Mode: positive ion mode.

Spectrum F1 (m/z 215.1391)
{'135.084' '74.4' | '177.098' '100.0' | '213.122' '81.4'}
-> Best ion formula, uncertain: C10H19N2O3+. Some main peaks are unassigned, so the spectrum may be mixed. tR 0.8 min.

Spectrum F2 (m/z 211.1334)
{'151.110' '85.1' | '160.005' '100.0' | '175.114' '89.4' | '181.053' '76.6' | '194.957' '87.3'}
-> Best ion formula, uncertain: C12H19O3+. Some main peaks are unassigned, so the spectrum may be mixed. tR 1.5 min.

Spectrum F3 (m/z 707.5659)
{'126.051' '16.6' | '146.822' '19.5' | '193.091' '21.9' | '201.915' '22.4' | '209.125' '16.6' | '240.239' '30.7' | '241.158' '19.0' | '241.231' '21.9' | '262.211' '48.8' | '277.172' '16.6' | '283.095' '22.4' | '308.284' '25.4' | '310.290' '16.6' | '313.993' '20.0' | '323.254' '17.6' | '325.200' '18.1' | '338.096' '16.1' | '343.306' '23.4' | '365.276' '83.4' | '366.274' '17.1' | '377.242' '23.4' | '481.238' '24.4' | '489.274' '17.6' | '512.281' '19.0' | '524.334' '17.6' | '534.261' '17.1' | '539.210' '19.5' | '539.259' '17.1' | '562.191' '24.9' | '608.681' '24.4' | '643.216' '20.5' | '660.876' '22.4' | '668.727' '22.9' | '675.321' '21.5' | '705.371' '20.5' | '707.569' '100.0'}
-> Best ion formula, uncertain: C38H76N4NaO6+. This ion alone may not settle the call. tR 4.8 min.

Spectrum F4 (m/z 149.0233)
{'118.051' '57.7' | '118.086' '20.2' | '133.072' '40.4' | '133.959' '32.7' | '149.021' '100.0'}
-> Likely inorganic or metal-containing ion. This scan alone may not settle the call. tR 4.9 min.

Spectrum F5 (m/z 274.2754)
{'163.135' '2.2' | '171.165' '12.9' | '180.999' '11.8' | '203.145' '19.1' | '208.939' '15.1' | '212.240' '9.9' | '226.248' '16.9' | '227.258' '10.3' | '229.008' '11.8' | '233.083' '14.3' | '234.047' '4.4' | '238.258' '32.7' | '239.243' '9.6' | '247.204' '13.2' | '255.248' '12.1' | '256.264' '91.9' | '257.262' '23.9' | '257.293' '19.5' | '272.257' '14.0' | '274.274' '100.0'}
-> Best ion formula, uncertain: C16H36NO2+. tR 5.2 min.

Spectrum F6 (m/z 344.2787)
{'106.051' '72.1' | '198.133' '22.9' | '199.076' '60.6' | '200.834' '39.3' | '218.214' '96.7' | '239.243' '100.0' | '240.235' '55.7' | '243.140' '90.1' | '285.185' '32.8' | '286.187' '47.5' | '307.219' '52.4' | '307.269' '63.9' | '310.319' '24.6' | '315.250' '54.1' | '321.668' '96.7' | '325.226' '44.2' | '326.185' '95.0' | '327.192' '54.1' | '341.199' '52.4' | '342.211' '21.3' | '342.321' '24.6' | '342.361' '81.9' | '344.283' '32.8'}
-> Best ion formula, uncertain: C19H38NO4+. This scan alone may not settle the call. tR 6.0 min.

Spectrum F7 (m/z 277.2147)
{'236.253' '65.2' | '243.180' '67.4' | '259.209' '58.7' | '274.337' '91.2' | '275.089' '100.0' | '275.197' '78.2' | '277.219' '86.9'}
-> Best ion formula, uncertain: C16H30NaO2+. This ion alone may not settle the call. tR 8.0 min.

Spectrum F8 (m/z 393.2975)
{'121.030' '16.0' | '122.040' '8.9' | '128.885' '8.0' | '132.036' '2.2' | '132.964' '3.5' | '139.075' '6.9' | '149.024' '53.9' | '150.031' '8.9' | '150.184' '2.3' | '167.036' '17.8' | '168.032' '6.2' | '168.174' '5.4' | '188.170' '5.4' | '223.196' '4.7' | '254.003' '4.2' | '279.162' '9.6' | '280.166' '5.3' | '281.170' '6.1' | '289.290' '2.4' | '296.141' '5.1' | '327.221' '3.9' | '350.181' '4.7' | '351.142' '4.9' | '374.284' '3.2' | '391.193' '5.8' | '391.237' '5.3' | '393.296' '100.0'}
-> Best ion formula, uncertain: C22H42NaO4+. The call may need more than this one scan. tR 8.6 min.

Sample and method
Species: Homo sapiens
Mass spectrometer: maXis
Preparation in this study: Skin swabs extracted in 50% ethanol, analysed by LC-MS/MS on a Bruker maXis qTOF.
Material: facial skin swab
Time: day 5
Data set: 3D molecular analysis of skin surface Time Course -man-Face. MS/MS Data
